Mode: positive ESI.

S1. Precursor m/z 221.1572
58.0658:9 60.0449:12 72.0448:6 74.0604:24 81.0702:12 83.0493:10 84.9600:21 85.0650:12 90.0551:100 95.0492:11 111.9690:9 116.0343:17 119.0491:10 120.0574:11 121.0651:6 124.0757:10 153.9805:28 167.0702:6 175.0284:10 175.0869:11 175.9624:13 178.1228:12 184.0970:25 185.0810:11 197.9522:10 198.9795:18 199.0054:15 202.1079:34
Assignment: No formula scored well. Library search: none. Elutes at 0.5 min.

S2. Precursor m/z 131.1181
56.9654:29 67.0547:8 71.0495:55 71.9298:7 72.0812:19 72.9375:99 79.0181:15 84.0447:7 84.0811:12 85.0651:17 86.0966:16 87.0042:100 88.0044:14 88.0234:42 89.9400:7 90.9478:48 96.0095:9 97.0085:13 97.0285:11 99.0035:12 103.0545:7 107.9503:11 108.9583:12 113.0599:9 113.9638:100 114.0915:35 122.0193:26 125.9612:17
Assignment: Ion C6H15N2O+, likely [M+H]+ of C6H14N2O; structure open. Much of the strong signal is not assigned to this ion. Elutes at 0.7 min.

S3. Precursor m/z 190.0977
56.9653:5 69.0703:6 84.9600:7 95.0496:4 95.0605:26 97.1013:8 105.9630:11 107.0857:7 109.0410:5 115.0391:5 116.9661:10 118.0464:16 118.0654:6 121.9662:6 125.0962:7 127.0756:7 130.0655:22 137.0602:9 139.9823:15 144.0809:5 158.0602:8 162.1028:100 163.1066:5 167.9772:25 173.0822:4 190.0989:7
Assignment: Best ion formula, uncertain: C10H12N3O+. The call may need more than this one scan. Estimated probability 0.55. Elutes at 0.9 min.
Peaks: 69.0703 = C5H9+ loss of C5H3N3O | 95.0496 = C6H7O+ loss of C4H5N3 | 95.0605 = C5H7N2+ loss of C5H5NO | 107.0857 = C8H11+ loss of C2HN3O | 118.0654 = C8H8N+ loss of C2H4N2O | 130.0655 = C9H8N+ loss of CH4N2O | 162.1028 = C9H12N3+ loss of CO | 190.0989 = C10H12N3O+ (precursor)

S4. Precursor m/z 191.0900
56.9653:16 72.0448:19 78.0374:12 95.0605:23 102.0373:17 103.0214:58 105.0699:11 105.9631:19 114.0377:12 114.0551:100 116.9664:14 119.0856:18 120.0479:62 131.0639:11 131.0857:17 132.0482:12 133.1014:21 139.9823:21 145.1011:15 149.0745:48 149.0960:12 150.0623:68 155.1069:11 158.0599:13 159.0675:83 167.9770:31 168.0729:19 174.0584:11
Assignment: By mass alone: 145.1011 C11H13+, 131.0857 C10H11+, 119.0856 C9H11+, 114.0551 C5H8NO2+, 105.0699 C8H9+, 95.0605 C5H7N2+, 72.0448 C3H6NO+. No formula scored well. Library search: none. Elutes at 2.0 min.

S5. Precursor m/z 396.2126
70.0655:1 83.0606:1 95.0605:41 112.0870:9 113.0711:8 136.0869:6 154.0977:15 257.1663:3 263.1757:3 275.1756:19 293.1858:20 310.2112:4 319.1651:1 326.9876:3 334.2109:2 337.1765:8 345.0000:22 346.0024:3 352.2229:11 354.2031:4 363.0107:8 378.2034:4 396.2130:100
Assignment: Best ion formula, uncertain: C19H30N3O6+. Estimated probability 0.70. Elutes at 2.2 min.
Peaks: 95.0605 = C5H7N2+ | 112.0870 = C5H10N3+ | 113.0711 = C5H9N2O+ | 136.0869 = C7H10N3+ | 154.0977 = C7H12N3O+ | 257.1663 = C16H21N2O+ loss of C3H9NO5 | 263.1757 = C15H23N2O2+ loss of C4H7NO4 | 275.1756 = C16H23N2O2+ loss of C3H7NO4 | 293.1858 = C16H25N2O3+ loss of C3H5NO3 | 337.1765 = C17H25N2O5+ loss of C2H5NO | 352.2229 = C18H30N3O4+ loss of CO2 | 354.2031 = C17H28N3O5+ loss of C2H2O | 378.2034 = C19H28N3O5+ loss of H2O | 396.2130 = C19H30N3O6+ (precursor)

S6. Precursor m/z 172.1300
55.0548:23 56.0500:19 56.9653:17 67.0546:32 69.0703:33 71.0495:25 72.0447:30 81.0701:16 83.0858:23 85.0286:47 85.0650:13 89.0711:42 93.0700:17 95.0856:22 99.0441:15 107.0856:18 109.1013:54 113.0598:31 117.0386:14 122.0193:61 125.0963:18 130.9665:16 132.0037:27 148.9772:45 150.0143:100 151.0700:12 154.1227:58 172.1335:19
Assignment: No formula scored well. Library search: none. Elutes at 2.2 min.

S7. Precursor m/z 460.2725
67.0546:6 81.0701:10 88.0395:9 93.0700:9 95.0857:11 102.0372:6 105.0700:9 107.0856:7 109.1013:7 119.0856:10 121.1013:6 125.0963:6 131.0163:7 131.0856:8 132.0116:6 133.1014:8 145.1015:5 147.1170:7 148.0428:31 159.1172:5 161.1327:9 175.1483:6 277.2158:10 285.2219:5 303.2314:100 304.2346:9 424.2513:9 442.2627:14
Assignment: Best ion formula, uncertain: C23H42NO6S+. Estimated probability 0.68. Elutes at 3.5 min.
Peaks: 67.0546 = C5H7+ | 81.0701 = C6H9+ | 88.0395 = C3H6NO2+ | 93.0700 = C7H9+ | 95.0857 = C7H11+ | 102.0372 = C4H8NS+ | 105.0700 = C8H9+ | 107.0856 = C8H11+ | 109.1013 = C8H13+ | 119.0856 = C9H11+ | 131.0163 = C5H7O2S+ | 131.0856 = C10H11+ | 132.0116 = C4H6NO2S+ | 145.1015 = C11H13+ | 147.1170 = C11H15+ | 148.0428 = C5H10NO2S+ | 159.1172 = C12H15+ | 161.1327 = C12H17+ | 175.1483 = C13H19+ | 277.2158 = C18H29O2+ loss of C5H13NO4S | 285.2219 = C20H29O+ loss of C3H13NO5S | 303.2314 = C20H31O2+ loss of C3H11NO4S | 424.2513 = C23H38NO4S+ loss of 2 H2O | 442.2627 = C23H40NO5S+ loss of H2O

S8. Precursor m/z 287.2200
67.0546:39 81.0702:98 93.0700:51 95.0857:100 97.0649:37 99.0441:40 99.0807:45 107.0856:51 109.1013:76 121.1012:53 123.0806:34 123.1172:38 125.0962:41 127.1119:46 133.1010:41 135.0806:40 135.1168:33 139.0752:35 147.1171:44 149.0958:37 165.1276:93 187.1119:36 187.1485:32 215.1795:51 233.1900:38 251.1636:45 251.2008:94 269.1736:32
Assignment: By mass alone: 127.1119 C8H15O+, 109.1013 C8H13+, 99.0807 C6H11O+, 99.0441 C5H7O2+, 97.0649 C6H9O+, 95.0857 C7H11+, 81.0702 C6H9+, 67.0546 C5H7+. No formula scored well. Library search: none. Elutes at 3.7 min.

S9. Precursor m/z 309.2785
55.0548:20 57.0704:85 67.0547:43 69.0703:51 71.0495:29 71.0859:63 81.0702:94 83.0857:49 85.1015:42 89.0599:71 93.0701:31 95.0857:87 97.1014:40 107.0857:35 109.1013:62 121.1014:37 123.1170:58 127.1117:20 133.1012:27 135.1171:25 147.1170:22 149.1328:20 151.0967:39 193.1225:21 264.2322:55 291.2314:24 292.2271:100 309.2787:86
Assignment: Composition C20H37O2+; not identified further. Estimated probability 1.00. Elutes at 5.4 min.
Peaks: 55.0548 = C4H7+ | 57.0704 = C4H9+ | 67.0547 = C5H7+ | 69.0703 = C5H9+ | 71.0495 = C4H7O+ | 71.0859 = C5H11+ | 81.0702 = C6H9+ | 83.0857 = C6H11+ | 85.1015 = C6H13+ | 93.0701 = C7H9+ | 95.0857 = C7H11+ | 97.1014 = C7H13+ | 107.0857 = C8H11+ | 109.1013 = C8H13+ | 123.1170 = C9H15+ loss of C11H22O2 | 127.1117 = C8H15O+ loss of C12H22O | 135.1171 = C10H15+ loss of C10H22O2 | 147.1170 = C11H15+ loss of C9H22O2 | 149.1328 = C11H17+ loss of C9H20O2 | 309.2787 = C20H37O2+ (precursor)

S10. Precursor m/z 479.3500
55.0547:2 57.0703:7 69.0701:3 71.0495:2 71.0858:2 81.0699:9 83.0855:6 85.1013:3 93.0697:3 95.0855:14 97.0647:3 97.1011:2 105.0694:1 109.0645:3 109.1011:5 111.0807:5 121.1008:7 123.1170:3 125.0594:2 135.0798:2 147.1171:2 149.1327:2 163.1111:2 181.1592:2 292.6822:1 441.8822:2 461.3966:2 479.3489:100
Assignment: Best ion formula, uncertain: C30H48NaO3+. Estimated probability 0.68. Elutes at 6.2 min.
Peaks: 55.0547 = C4H7+ | 57.0703 = C4H9+ | 69.0701 = C5H9+ | 71.0495 = C4H7O+ | 71.0858 = C5H11+ | 81.0699 = C6H9+ | 83.0855 = C6H11+ | 85.1013 = C6H13+ | 93.0697 = C7H9+ | 95.0855 = C7H11+ | 97.0647 = C6H9O+ | 97.1011 = C7H13+ | 105.0694 = C8H9+ | 109.0645 = C7H9O+ | 109.1011 = C8H13+ | 111.0807 = C7H11O+ | 123.1170 = C9H15+ | 125.0594 = C7H9O2+ | 135.0798 = C9H11O+ | 147.1171 = C11H15+ | 149.1327 = C11H17+ | 163.1111 = C11H15O+ | 181.1592 = C12H21O+ | 479.3489 = C30H48NaO3+ (precursor)
Possible structures for C30H48O3 [M+Na]+ (probability): Testosterone undecanoate, CCCCCCCCCCC(=O)OC1CCC2C3CCC4=CC(=O)CCC4(C)C3CCC12C: 17% | other: 83%

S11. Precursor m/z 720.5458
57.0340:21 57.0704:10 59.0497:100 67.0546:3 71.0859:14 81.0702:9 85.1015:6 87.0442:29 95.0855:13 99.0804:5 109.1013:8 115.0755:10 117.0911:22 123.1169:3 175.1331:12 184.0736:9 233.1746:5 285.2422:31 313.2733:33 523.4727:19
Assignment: By mass alone: 117.0911 C6H13O2+, 115.0755 C6H11O2+, 109.1013 C8H13+, 95.0855 C7H11+, 87.0442 C4H7O2+, 85.1015 C6H13+, 81.0702 C6H9+, 71.0859 C5H11+, 59.0497 C3H7O+, 57.0704 C4H9+, 57.0340 C3H5O+. No formula scored well. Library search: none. Elutes at 7.2 min.

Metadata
Sample origin: Homo sapiens
Instrument: Q Exactive
Clinical group: healthy
Method: C18 positive ESI, Q Exactive
Material: vagina
Extract: ethanol-water (9:1)
Project: Amerindians UrbanizationGradient
